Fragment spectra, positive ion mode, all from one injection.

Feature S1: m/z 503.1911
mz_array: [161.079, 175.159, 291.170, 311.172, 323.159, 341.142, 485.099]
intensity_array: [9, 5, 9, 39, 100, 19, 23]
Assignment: Ranked ion formulas (unconfirmed): C25H29F2N4O3S+ (68% of fragment height). The spectrum may be mixed. tR 2646 s. CE 35.

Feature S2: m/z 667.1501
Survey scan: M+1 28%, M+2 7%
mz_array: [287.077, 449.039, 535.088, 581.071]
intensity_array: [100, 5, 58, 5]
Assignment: Ranked ion formulas (unconfirmed): C21H37N2O18P2+ (94% of fragment height). tR 2734 s. CE 35.

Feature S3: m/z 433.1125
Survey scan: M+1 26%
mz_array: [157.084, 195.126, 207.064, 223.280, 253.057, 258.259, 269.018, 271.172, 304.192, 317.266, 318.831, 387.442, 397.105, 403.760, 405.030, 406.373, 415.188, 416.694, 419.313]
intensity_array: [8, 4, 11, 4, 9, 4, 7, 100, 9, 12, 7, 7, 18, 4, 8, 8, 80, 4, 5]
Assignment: Best ion formula, uncertain: C21H21O10+. Much of the strong signal is not assigned to this ion. tR 2703 s. CE 35.

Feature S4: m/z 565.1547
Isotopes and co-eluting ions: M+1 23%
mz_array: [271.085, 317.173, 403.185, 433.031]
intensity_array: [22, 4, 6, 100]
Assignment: Best ion formula, uncertain: C26H29O14+. A better scan would help confirm this. Much of the strong signal is not assigned to this ion. tR 2729 s. CE 35.

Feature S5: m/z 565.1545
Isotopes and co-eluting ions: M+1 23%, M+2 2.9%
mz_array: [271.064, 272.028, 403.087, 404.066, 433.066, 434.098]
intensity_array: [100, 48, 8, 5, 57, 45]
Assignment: The ion is C26H29O14+. A better scan would help confirm this. tR 2740 s. CE 35.

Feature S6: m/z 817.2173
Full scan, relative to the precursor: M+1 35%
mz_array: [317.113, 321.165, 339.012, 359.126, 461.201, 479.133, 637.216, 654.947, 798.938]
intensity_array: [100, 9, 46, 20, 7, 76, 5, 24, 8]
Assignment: Best ion formula, uncertain: C38H41O20+. tR 2709 s. CE 35.

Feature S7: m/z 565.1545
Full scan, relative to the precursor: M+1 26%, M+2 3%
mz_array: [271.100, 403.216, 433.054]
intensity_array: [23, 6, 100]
label: [null, null, "C23H13O9+ loss of C3H16O5"]
Assignment: Best ion formula, uncertain: C26H29O14+. A better scan would help confirm this. tR 2728 s. CE 35.

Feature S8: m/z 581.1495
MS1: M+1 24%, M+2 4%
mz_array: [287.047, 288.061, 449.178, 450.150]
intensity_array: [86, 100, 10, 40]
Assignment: Best ion formula, uncertain: C26H29O15+. A better scan would help confirm this. tR 2661 s. CE 35.

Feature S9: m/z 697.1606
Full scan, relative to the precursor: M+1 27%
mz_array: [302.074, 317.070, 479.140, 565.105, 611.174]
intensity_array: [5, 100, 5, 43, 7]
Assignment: Ranked ion formulas (unconfirmed): C22H39N2O19P2+ (89% of fragment height). tR 2730 s. CE 35.

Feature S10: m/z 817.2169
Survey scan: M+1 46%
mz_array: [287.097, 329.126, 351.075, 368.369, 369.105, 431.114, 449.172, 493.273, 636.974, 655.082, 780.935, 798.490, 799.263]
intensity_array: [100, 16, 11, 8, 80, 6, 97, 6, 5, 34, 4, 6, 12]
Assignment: Best ion formula, uncertain: C38H41O20+. A better scan would help confirm this. tR 2684 s. CE 35.

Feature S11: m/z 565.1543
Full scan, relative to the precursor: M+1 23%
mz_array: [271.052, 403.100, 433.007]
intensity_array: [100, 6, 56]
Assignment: The ion is C26H29O14+. A better scan would help confirm this. tR 2741 s. CE 35.

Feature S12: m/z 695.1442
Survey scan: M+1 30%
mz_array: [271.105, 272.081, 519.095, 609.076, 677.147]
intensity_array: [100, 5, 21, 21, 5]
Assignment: Ranked ion formulas (unconfirmed): C41H25F2N2O5S+ (94% of fragment height); C24H32N4O18P+ (94% of fragment height). tR 2715 s. CE 35.

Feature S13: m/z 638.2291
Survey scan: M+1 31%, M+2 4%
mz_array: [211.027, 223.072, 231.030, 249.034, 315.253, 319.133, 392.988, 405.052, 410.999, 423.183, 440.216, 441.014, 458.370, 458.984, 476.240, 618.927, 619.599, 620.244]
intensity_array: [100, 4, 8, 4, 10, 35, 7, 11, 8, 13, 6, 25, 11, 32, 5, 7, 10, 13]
label: [null, null, null, null, "C18H35O4+", "C21H19O3+", null, "C11H17O16+", null, null, null, "C13H13O17+ loss of C13H27N", null, null, null, null, null, null]
Assignment: Best ion formula, uncertain: C26H40NO17+. A better scan would help confirm this. tR 2645 s. CE 35.

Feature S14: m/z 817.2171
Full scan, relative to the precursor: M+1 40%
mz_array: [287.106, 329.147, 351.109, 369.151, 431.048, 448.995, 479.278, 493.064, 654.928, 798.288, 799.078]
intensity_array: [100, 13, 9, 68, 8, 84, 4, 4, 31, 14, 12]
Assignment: Best ion formula, uncertain: C38H41O20+. A better scan would help confirm this. tR 2685 s. CE 35.

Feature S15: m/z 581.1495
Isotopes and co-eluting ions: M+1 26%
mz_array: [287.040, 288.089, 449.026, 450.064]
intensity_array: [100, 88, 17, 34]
label: ["C11H11O9+", null, null, "C16H18O15+•"]
Assignment: The ion is C26H29O15+. A better scan would help confirm this. tR 2663 s. CE 35.
Structure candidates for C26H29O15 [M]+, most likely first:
  Cyanidine-3-O-sambubioside, OCC1OC(Oc2cc3c(O)cc(O)cc3[o+]c2-c2ccc(O)c(O)c2)C(OC2OCC(O)C(O)C2O)C(O)C1O (0.29)
  OCC1OC(OC2C(CO)OC(Oc3cc4c(O)cc(O)cc4[o+]c3-c3ccc(O)c(O)c3)C(O)C2O)C(O)C1O (0.05)
  OCC1OC(Oc2cc3c(O)cc(O)cc3[o+]c2-c2ccc(O)c(O)c2)C(O)C(O)C1OC1OCC(O)C(O)C1O (0.03)
  OCC1OC(Oc2cc3c(OC4OC(CO)C(O)C(O)C4O)cc(O)cc3[o+]c2-c2ccc(O)c(O)c2)C(O)C1O (0.03)
  not listed (0.60)

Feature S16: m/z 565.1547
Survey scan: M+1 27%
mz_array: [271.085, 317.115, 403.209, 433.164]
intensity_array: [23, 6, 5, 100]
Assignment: The ion is C26H29O14+. A better scan would help confirm this. Much of the strong signal is not assigned to this ion. tR 2731 s. CE 35.

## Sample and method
Listed for the study as a whole: Petroselinum crispum, blank sample
Mass spectrometer: LTQ-FT (Thermo Fisher Scientific)
Sample metadata: tissue: shoot; cultivar: Paramount; treatment: greenhouse grown; organism: Petroselinum crispum
Title: LC-MS analysis of parsley
